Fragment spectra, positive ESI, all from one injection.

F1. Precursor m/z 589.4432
223.130=1
305.210=1
307.187=1
321.204=36 <C17H30NaO4+>
322.207=6
323.219=2 <C17H32NaO4+>
335.219=1
589.443=100 <precursor>
Interpretation: Ion C34H62NaO6+, likely [M+Na]+ of C34H62O6; structure open. This ion alone may not settle the call. RT 1211 s.

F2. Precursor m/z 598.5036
97.101=22 <C7H13+>
123.117=23 <C9H15+>
125.096=37 <C8H13O+>
169.122=40 <C10H17O2+>
201.149=100 <C11H21O3+>
203.128=23 <C10H19O4+>
217.195=25 <C16H25+>
235.207=23
267.232=31 <C17H31O2+>
281.248=30 <C18H33O2+>
283.227=32 <C17H31O3+>
297.243=30 <C18H33O3+>
301.237=59 <C17H33O4+>
315.253=60 <C18H35O4+>
Interpretation: Tentative composition C35H68NO6+. RT 1233 s.

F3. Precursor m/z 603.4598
223.130=1
305.212=1
319.224=1
321.203=21 <C17H30NaO4+>
322.208=3
323.220=3
335.219=28 <C18H32NaO4+>
336.222=4
337.234=3 <C18H34NaO4+>
349.234=1
603.459=100 <precursor>
Interpretation: Tentative composition C35H64NaO6+. RT 1231 s.

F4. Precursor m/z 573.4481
293.209=15 <C16H30NaO3+>
307.225=21 <C17H32NaO3+>
573.448=100 <precursor>
Interpretation: Ion C34H62NaO5+, likely [M+Na]+ of C34H62O5; structure open. RT 1227 s.

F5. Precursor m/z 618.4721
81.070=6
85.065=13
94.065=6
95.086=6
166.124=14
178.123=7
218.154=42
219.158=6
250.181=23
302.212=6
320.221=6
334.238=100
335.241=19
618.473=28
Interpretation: Tentative formulas, best first: C37H64NO6+ 0.79. If C37H64NO6+: peaks explained: 334.238 C20H32NO3+, 320.221 C19H30NO3+, 302.212 C19H28NO2+, 250.181 C15H24NO2+, 218.154 C14H20NO+, 178.123 C11H16NO+, 95.086 C7H11+, 85.065 C5H9O+, 81.070 C6H9+. RT 1215 s.

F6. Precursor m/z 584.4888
81.070=12 <C6H9+>
97.101=13 <C7H13+>
109.101=13 <C8H13+>
121.101=11 <C9H13+>
125.096=43 <C8H13O+>
135.117=12 <C10H15+>
139.112=14 <C9H15O+>
201.149=15 <C11H21O3+>
251.201=39 <C16H27O2+>
265.217=31 <C17H29O2+>
283.227=100 <C17H31O3+>
284.230=16
297.242=70 <C18H33O3+>
298.246=14
Interpretation: Tentative composition C34H66NO6+. RT 1143 s.

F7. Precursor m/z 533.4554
81.070=17 <C6H9+>
83.085=6 <C6H11+>
93.070=6 <C7H9+>
95.085=33 <C7H11+>
97.101=5 <C7H13+>
109.101=14 <C8H13+>
121.101=8 <C9H13+>
123.117=11 <C9H15+>
137.132=6 <C10H17+>
531.397=10
533.454=100 <precursor>
Interpretation: Tentative composition C34H61O4+. RT 1173 s.

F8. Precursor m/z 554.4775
81.070=19 <C6H9+>
83.086=15 <C6H11+>
95.086=28 <C7H11+>
109.101=16 <C8H13+>
133.101=23 <C10H13+>
137.132=15 <C10H17+>
147.117=15 <C11H15+>
151.148=16 <C11H19+>
217.196=60 <C16H25+>
235.206=96 <C16H27O+>
267.232=100 <C17H31O2+>
268.236=18
519.440=40 <C33H59O4+ loss of H2O + NH3>
520.443=15
Interpretation: Tentative composition C33H64NO5+. RT 1207 s.

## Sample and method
Organism or sample type: Pseudoalteromonas
Instrument: impact II
Extract: fresh (wet) material
Material: bacterial culture from coral isolate
